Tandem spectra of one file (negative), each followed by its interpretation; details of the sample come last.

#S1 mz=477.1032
59.0138 54 C2H3O2-
82.9541 46
85.0293 43 C4H5O2-
108.0217 66 C6H4O2-•
109.0294 107 C6H5O2-
111.0086 88 C5H3O3-
133.0294 91 C8H5O2-
139.0037 414
140.0117 90 C6H4O4-•
152.0119 45 C7H4O4-•
153.0193 206 C7H5O4-
155.0350 142 C7H7O4-
161.0242 117 C9H5O3-
164.9826 102
181.0142 53 C8H5O5-
227.0351 41 C13H7O4-
255.0290 52
299.0194 289
301.0351 93 C15H9O7- loss of C7H12O5
302.0652 45 C12H14O9-•
462.0788 37
477.1032 999 precursor
ID: Tentative composition C22H21O12-. Collision energy 27.5.

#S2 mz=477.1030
59.0138 41 C2H3O2-
65.0033 26
88.9880 29
96.9599 24
110.0009 56
111.0088 141 C5H3O3-
136.9882 47
139.0036 249
165.9907 69
199.0397 27
201.0192 25
271.0250 51
285.1703 22
299.0197 40
300.0272 999 C15H8O7-•
301.0339 154
315.0508 623 C16H11O7- loss of C6H10O5
316.0542 36
477.1031 450 precursor
ID: Tentatively Neochilenin, COc1c(-c2ccc(OC3OC(CO)C(O)C(O)C3O)c(O)c2)oc2cc(O)cc(O)c2c1=O or a related isomer (C22H22O12, [M-H]-). Collision energy 27.5.

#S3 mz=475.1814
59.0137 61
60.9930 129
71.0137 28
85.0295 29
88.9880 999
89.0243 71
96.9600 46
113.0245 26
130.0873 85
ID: Fragments with one fitting formula: 130.0873 C6H12NO2-, 89.0243 C3H5O3-, 59.0137 C2H3O2-. Collision energy 27.5.

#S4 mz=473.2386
59.0137 260 C2H3O2-
71.0138 85 C3H3O2-
73.0294 968 C3H5O2-
85.0295 41 C4H5O2-
89.0244 22
96.9600 20
101.0245 50 C4H5O3-
113.0244 42 C5H5O3-
161.0451 22
253.1803 38
431.2280 34
473.2387 999 precursor
ID: Tentative composition C23H37O10-. Collision energy 27.5.

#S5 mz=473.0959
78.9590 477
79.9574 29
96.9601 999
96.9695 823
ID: Likely inorganic or metal-containing ion. Collision energy 27.5.

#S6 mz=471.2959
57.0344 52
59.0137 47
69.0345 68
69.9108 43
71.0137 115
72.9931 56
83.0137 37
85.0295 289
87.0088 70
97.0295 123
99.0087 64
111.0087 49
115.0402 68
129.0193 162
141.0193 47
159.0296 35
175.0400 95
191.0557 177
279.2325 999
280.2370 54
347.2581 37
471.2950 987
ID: Tentative composition C25H43O8-. Collision energy 27.5.

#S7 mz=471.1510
59.0137 119 C2H3O2-
71.0137 73 C3H3O2-
73.0294 565 C3H5O2-
79.9574 58
87.0087 71 C3H3O3-
96.9600 441
97.0294 50 C5H5O2-
103.0400 833 C4H7O3-
132.0214 61
134.0373 819 C8H6O2-•
149.0607 205 C9H9O2-
160.0165 383
175.0397 464 C10H7O3-
191.0558 95 C7H11O6-
193.0504 751 C10H9O4-
233.0820 72 C13H13O4-
335.0769 83 C16H15O8- loss of C5H12O4
367.1028 999
368.1069 65
385.1139 50 C17H21O10- loss of C4H6O2
391.1961 61
471.1525 268 precursor
ID: Likely formula C21H28O12 ([M-H]-, ion C21H27O12-). Collision energy 27.5.

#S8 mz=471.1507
59.0138 141 C2H3O2-
69.0346 67 C4H5O-
71.0137 98 C3H3O2-
73.0294 658 C3H5O2-
85.0295 134 C4H5O2-
87.0089 100 C3H3O3-
96.9601 462
103.0401 936 C4H7O3-
129.0196 114 C5H5O4-
134.0373 969 C8H6O2-•
137.0243 98 C7H5O3-
141.0192 70 C6H5O4-
149.0606 267 C9H9O2-
160.0165 420
175.0399 496 C10H7O3-
191.0563 148 C7H11O6-
193.0504 868 C10H9O4-
233.0820 70 C13H13O4-
335.0762 88
367.1030 999
368.1058 93
385.1143 81 C17H21O10- loss of C4H6O2
ID: Likely formula C21H28O12 ([M-H]-, ion C21H27O12-). Collision energy 27.5.

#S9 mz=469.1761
59.0138 78 C2H3O2-
61.9883 22
71.0137 33 C3H3O2-
79.9573 50
80.9652 17
89.0244 23
95.9523 39
96.9600 679 HO4S-
98.9558 58
101.0244 31 C4H5O3-
113.0244 14
138.9709 25
163.1131 15
165.0191 39 C8H5O4-
180.0426 29
195.0661 54 C10H11O4-
225.0761 20
241.0022 53 C6H9O8S-
256.9963 19
387.1671 16
389.1781 23
469.1768 999 precursor
ID: Likely formula C19H34O11S ([M-H]-, ion C19H33O11S-). Collision energy 27.5.

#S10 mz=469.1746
59.0138 84 C2H3O2-
71.0138 48 C3H3O2-
73.0294 37 C3H5O2-
75.0087 13
79.9573 36
80.9651 14
89.0245 26 C3H5O3-
95.9520 23
96.9601 546 HO4S-
98.9558 47
101.0244 46 C4H5O3-
113.0245 16
138.9708 25 C2H3O5S-
150.9705 11
198.9914 13
241.0018 44
425.1483 105 C17H29O10S- loss of C2H4O
469.1740 999 precursor
ID: Likely formula C19H34O11S ([M-H]-, ion C19H33O11S-). Collision energy 27.5.

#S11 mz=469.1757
59.0138 49 C2H3O2-
71.0137 18
79.9573 38
80.9651 13
85.0294 12
89.0245 14
95.9523 13
96.9600 573 HO4S-
98.9559 63
101.0244 19
138.9707 21
150.9709 13
165.0192 48 C8H5O4-
180.0429 33
195.0662 65 C10H11O4-
225.0765 16
241.0022 34 C6H9O8S-
242.9983 19
469.1747 999 precursor
ID: Likely formula C19H34O11S ([M-H]-, ion C19H33O11S-). Collision energy 27.5.

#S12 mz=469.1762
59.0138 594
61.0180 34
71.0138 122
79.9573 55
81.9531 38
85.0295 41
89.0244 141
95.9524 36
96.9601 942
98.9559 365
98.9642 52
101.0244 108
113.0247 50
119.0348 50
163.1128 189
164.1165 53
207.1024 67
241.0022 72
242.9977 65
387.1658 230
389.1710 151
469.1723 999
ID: Fragments with one fitting formula: 163.1128 C11H15O-, 113.0247 C5H5O3-, 101.0244 C4H5O3-, 89.0244 C3H5O3-, 71.0138 C3H3O2-, 59.0138 C2H3O2-. Collision energy 27.5.

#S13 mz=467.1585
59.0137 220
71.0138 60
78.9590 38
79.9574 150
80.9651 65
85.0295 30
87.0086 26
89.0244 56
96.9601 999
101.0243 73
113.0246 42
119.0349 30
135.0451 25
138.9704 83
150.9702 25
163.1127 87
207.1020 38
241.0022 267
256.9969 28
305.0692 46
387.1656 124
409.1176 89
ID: Fragments with one fitting formula: 163.1127 C11H15O-, 101.0243 C4H5O3-, 89.0244 C3H5O3-, 71.0138 C3H3O2-, 59.0137 C2H3O2-. Tentative formulas, best first: C19H31O11S- (87% of fragment height). Collision energy 27.5.

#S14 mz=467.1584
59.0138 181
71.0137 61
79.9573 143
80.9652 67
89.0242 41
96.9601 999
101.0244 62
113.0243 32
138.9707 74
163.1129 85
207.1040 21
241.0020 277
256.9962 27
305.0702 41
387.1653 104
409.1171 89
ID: Fragments with one fitting formula: 163.1129 C11H15O-, 101.0244 C4H5O3-, 71.0137 C3H3O2-, 59.0138 C2H3O2-. Collision energy 27.5.

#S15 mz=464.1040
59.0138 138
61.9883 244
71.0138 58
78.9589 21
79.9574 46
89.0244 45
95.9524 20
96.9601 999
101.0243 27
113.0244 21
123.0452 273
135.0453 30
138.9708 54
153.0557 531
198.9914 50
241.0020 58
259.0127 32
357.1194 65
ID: Fragments with one fitting formula: 153.0557 C8H9O3-, 123.0452 C7H7O2-, 71.0138 C3H3O2-, 59.0138 C2H3O2-. Collision energy 27.5.

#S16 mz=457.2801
59.0137 999 C2H3O2-
61.9882 85
217.0028 59
279.2330 36
297.2431 342
298.2453 30
339.2535 391
340.2585 26
374.9933 38
ID: Likely formula C23H40O6 ([M+HCOO]-, ion C24H41O8-). Collision energy 27.5.
Structure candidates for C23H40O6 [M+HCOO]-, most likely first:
CCCCCCC(CC=CCCCCCCCC(=O)OCC(=O)CO)OC(C)=O (in silico) (12%)
not listed (88%)

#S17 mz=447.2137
59.0138 50 C2H3O2-
61.9882 23
78.9590 538 O3P-
96.9696 55 H2O4P-
152.9958 999 C3H6O5P-
171.0061 33
447.2144 157 precursor
ID: Probably LPA 18:3;O, C21H37O8P, as [M-H]-. Collision energy 27.5.

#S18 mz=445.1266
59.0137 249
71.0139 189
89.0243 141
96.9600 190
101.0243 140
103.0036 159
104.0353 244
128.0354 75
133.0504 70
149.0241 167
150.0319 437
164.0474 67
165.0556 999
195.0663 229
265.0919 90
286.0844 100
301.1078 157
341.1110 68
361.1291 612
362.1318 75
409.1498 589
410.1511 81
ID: Precursor loses HCl to 409.1498. Fragments with one fitting formula: 128.0354 C5H6NO3-, 104.0353 C3H6NO3-, 103.0036 C3H3O4-, 101.0243 C4H5O3-, 89.0243 C3H5O3-, 71.0139 C3H3O2-, 59.0137 C2H3O2-. Collision energy 27.5.

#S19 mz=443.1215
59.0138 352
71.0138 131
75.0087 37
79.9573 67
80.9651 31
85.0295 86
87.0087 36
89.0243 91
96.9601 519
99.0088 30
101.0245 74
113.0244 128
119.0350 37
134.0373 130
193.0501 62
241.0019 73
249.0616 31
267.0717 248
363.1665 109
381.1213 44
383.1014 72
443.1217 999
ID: Composition C19H23O12-; not identified further. Collision energy 27.5.

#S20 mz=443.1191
57.0344 39
59.0138 207 C2H3O2-
71.0138 269 C3H3O2-
72.9931 56 C2HO3-
75.0088 193 C2H3O3-
85.0295 264 C4H5O2-
87.0088 94 C3H3O3-
89.0242 67 C3H5O3-
95.0139 68 C5H3O2-
99.0088 112 C4H3O3-
113.0245 377 C5H5O3-
117.0347 71 C8H5O-
134.0373 837 C8H6O2-•
149.0608 83 C9H9O2-
160.0166 88
175.0397 101 C10H7O3-
193.0504 512 C10H9O4-
249.0611 342 C9H13O8- loss of C10H10O4
267.0714 981
268.0743 49
425.1085 42 C19H21O11- loss of H2O
443.1188 999 precursor
ID: Composition C19H23O12-; not identified further. Collision energy 27.5.

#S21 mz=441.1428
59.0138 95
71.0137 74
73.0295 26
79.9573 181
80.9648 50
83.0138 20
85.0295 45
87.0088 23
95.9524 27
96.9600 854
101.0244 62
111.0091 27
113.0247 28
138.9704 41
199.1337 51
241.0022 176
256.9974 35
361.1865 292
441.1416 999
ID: Precursor loses SO3 to 361.1865. Fragments with one fitting formula: 101.0244 C4H5O3-, 85.0295 C4H5O2-, 71.0137 C3H3O2-, 59.0138 C2H3O2-. Collision energy 27.5.

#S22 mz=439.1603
59.0138 45 C2H3O2-
96.9600 107
109.0294 78 C6H5O2-
121.0291 34
122.0373 74
123.0452 42 C7H7O2-
134.0375 33
137.0244 56 C7H5O3-
149.0242 183 C8H5O3-
150.0321 508 C8H6O3-•
153.0557 67 C8H9O3-
164.0480 54
165.0191 317 C8H5O4-
165.0555 545 C9H9O3-
180.0426 256 C9H8O4-•
195.0660 999 C10H11O4-
196.0698 57
243.0869 101 C11H15O6- loss of C10H12O4
278.1027 32
331.1176 79
391.1389 165
403.1186 34
ID: [M-H]- of C21H28O10; best candidate, uncertain: COc1cc(C(O)C(CO)Oc2c(OC)cc(C(O)C(O)CO)cc2OC)ccc1O. Collision energy 27.5.
Structure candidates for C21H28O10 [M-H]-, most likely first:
COc1cc(C(O)C(CO)Oc2c(OC)cc(C(O)C(O)CO)cc2OC)ccc1O (64%)
not listed (36%)

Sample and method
Organism listed for the study: Bassia scoparia
Mass spectrometer: Q Exactive
Dataset: Reference metabolome of Bassia scoparia, several tissues, redundant spectra removed
